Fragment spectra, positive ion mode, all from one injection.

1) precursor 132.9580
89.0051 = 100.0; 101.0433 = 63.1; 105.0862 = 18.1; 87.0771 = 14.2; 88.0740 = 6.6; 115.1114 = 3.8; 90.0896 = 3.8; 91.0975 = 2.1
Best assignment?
Reads as inorganic or metal-containing ion. A better scan would help confirm this. (p = 0.57). Retention 9.4 min.

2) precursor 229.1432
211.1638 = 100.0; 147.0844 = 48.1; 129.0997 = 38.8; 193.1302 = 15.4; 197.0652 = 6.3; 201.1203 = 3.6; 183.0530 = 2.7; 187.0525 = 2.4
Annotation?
Best ion formula, uncertain: C12H21O4+. A better scan would help confirm this. Some main peaks are unassigned, so the spectrum may be mixed. Retention 9.4 min.

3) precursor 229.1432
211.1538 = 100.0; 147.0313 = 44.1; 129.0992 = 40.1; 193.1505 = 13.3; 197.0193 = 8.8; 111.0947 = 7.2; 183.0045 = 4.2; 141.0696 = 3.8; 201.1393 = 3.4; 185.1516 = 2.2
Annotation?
Best ion formula, uncertain: C12H21O4+. A better scan would help confirm this. Some main peaks are unassigned, so the spectrum may be mixed. Retention 9.4 min.

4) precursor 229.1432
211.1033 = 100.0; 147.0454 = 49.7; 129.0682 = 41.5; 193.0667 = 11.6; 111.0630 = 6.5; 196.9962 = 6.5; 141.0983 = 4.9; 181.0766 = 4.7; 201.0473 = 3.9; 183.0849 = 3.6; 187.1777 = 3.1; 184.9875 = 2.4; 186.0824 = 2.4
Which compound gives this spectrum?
Best ion formula, uncertain: C12H21O4+. A better scan would help confirm this. Some main peaks are unassigned, so the spectrum may be mixed. Retention 9.5 min.

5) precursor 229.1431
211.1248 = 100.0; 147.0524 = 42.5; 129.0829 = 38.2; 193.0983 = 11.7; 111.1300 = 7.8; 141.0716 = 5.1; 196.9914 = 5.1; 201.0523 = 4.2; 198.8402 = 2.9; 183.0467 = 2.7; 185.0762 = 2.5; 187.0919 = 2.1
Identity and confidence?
Best ion formula, uncertain: C12H21O4+. A better scan would help confirm this. Some main peaks are unassigned, so the spectrum may be mixed. Retention 9.3 min.

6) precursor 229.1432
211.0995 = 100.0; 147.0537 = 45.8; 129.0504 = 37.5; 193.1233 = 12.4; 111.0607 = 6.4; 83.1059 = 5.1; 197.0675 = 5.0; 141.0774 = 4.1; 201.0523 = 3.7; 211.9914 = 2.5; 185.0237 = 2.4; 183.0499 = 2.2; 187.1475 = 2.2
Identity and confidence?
Best ion formula, uncertain: C12H21O4+. A better scan would help confirm this. Some main peaks are unassigned, so the spectrum may be mixed. Retention 9.4 min.

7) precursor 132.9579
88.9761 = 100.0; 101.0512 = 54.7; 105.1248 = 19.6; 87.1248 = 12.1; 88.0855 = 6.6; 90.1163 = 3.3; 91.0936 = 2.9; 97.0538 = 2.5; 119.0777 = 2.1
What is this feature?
Reads as inorganic or metal-containing ion. A better scan would help confirm this. (p = 0.65). Retention 9.4 min.

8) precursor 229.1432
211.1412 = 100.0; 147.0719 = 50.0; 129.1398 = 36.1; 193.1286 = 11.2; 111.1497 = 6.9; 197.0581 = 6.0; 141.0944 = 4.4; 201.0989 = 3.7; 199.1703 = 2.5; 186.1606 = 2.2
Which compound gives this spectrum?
Best ion formula, uncertain: C12H21O4+. A better scan would help confirm this. Some main peaks are unassigned, so the spectrum may be mixed. Retention 9.4 min.

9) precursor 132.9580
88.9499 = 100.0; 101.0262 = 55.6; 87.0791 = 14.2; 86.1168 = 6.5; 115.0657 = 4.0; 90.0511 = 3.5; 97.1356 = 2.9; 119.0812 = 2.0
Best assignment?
Reads as inorganic or metal-containing ion. A better scan would help confirm this. (p = 0.69). Retention 9.4 min.

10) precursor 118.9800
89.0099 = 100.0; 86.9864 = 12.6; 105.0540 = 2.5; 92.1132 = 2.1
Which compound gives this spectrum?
Reads as inorganic or metal-containing ion. A better scan would help confirm this. (p = 0.78). Retention 9.5 min.

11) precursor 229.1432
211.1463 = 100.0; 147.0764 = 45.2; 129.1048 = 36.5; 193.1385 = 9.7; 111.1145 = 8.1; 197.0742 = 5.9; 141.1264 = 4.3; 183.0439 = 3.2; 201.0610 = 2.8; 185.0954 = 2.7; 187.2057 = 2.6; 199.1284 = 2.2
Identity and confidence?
Best ion formula, uncertain: C12H21O4+. A better scan would help confirm this. Some main peaks are unassigned, so the spectrum may be mixed. Retention 9.5 min.

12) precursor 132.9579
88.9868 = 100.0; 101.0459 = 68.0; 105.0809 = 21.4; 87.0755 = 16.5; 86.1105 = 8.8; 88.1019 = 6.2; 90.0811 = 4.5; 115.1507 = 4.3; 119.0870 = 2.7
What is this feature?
Reads as inorganic or metal-containing ion. A better scan would help confirm this. (p = 0.69). Retention 9.5 min.

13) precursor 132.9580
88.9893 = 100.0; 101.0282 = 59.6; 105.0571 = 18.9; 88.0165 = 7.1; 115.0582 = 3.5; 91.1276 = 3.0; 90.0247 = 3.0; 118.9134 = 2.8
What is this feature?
Reads as inorganic or metal-containing ion. A better scan would help confirm this. (p = 0.74). Retention 9.5 min.

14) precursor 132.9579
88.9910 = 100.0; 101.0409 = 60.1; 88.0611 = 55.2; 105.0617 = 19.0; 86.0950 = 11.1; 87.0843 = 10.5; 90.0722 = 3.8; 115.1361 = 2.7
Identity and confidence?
Reads as inorganic or metal-containing ion. A better scan would help confirm this. (p = 0.75). Retention 9.5 min.

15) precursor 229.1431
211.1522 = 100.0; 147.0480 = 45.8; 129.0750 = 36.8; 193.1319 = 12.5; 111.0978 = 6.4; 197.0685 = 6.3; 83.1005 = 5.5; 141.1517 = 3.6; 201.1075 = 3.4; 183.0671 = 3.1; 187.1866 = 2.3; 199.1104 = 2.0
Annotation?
Composition C12H21O4+; not identified further. A better scan would help confirm this. Some main peaks are unassigned, so the spectrum may be mixed. Retention 9.4 min.

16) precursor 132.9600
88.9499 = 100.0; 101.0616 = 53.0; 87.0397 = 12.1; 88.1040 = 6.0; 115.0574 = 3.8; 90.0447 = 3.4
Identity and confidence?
Reads as inorganic or metal-containing ion. A better scan would help confirm this. (p = 0.78). Retention 9.3 min.

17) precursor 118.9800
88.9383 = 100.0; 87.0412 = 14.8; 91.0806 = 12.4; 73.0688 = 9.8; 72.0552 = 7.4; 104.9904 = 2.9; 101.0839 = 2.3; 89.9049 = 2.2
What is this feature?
Reads as inorganic or metal-containing ion. (p = 0.80). Retention 9.4 min.

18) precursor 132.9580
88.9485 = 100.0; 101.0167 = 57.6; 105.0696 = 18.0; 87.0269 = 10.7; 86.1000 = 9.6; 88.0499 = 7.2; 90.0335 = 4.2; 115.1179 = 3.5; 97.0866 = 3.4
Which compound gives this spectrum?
Reads as inorganic or metal-containing ion. A better scan would help confirm this. (p = 0.66). Retention 9.5 min.

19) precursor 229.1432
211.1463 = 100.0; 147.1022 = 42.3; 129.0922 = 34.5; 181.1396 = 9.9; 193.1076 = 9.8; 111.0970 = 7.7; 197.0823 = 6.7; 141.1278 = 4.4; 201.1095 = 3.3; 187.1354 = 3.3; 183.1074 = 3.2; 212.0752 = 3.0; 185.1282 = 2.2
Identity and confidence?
Best ion formula, uncertain: C12H21O4+. A better scan would help confirm this. Some main peaks are unassigned, so the spectrum may be mixed. Retention 9.5 min.

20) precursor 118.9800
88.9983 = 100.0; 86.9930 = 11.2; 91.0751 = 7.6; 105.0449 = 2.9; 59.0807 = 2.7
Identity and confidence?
Reads as inorganic or metal-containing ion. A better scan would help confirm this. (p = 0.78). Retention 9.5 min.

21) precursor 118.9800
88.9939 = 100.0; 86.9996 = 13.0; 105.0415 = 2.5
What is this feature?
Reads as inorganic or metal-containing ion. A better scan would help confirm this. (p = 0.78). Retention 9.4 min.

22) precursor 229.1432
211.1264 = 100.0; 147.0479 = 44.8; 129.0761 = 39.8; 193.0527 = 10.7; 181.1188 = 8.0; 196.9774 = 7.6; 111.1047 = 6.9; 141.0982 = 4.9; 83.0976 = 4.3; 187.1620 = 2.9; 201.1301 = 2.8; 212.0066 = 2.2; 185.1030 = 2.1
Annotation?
Best ion formula, uncertain: C12H21O4+. A better scan would help confirm this. Some main peaks are unassigned, so the spectrum may be mixed. Retention 9.5 min.

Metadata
MS platform: LTQ Orbitrap Velos (Thermo Scientific)
Preparation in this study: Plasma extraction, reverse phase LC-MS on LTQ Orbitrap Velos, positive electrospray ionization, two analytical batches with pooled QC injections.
This injection: run type: pooled QC
Study: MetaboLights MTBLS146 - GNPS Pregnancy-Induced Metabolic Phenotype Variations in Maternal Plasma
Keywords: Homo sapiens
